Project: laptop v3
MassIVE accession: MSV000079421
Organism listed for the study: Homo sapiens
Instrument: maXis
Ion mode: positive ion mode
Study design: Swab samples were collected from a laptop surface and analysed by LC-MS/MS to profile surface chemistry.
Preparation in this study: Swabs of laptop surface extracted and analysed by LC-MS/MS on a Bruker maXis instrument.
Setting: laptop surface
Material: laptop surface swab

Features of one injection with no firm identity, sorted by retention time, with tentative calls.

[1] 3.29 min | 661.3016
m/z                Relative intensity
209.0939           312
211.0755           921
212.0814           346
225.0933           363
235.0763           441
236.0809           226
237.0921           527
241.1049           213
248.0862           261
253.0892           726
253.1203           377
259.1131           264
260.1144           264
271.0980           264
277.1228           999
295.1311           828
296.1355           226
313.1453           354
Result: Composition C38H45O10+; not identified further. This scan alone may not settle the call.

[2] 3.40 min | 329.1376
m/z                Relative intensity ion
141.0684           253
152.0641           438
165.0693           441                C13H9+
166.0787           303
169.0627           371
178.0777           260                C14H10+•
181.0643           415                C13H9O+
182.0704           274
189.0685           436
191.0845           294                C15H11+
194.0733           323                C14H10O+•
195.0785           276
202.0766           426                C16H10+•
203.0834           391
211.0759           999                C14H11O2+
219.0794           681                C16H11O+
237.0903           875                C16H13O2+ (loss of C3H8O3)
245.0966           273                C18H13O+ (loss of CH8O4)
Result: Ion C19H21O5+, likely [M+H]+ of C19H20O5; structure open.
Chance of each structure for C19H20O5 [M+H]+: O=C1CCc2ccc(O)c(c2)-c2cc(ccc2O)CC(O)C(O)C1 (0.07); Casuarinondiol, O=C1CCC(O)Cc2ccc(O)c(c2)-c2cc(ccc2O)CC1O (0.06); not listed (0.87)

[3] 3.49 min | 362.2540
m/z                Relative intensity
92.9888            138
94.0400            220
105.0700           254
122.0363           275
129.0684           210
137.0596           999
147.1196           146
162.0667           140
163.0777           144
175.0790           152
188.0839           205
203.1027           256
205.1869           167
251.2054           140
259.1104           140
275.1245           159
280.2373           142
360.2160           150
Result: Ion formula probably C18H36NO6+. This ion alone may not settle the call.

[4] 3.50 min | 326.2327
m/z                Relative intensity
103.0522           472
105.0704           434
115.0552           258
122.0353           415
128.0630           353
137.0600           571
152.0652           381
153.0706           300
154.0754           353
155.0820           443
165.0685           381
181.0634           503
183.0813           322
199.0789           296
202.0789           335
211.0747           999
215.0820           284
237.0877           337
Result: Ion formula probably C18H32NO4+. Some main peaks are unassigned, so the spectrum may be mixed.

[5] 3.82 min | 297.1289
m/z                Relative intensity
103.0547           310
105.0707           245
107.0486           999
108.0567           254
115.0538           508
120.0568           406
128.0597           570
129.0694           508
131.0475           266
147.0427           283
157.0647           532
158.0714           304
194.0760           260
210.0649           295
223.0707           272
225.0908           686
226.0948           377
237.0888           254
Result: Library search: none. Formula: undetermined. Fragments with one fitting formula: 129.0694 C10H9+, 115.0538 C9H7+, 105.0707 C8H9+, 103.0547 C8H7+.

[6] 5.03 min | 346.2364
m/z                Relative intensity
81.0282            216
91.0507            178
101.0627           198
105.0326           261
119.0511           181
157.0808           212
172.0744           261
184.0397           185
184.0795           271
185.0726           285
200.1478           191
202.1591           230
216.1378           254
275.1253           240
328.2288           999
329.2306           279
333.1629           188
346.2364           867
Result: Ion formula probably C21H32NO3+.

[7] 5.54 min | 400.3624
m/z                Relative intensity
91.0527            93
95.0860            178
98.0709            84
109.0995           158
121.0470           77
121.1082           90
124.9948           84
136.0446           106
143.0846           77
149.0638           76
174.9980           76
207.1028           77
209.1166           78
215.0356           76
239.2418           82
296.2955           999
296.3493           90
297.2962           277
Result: Ion formula probably C23H47N2O3+. The selected precursor is its M+1 isotope peak.

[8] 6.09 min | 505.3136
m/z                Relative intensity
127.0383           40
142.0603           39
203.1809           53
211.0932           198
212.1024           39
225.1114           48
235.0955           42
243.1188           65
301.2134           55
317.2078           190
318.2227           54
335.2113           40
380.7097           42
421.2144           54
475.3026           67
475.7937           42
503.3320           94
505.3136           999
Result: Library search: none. Formula: undetermined. Losses from the precursor: CH2O to 475.3026. Fragments with one fitting formula: 142.0603 C5H8N3O2+.
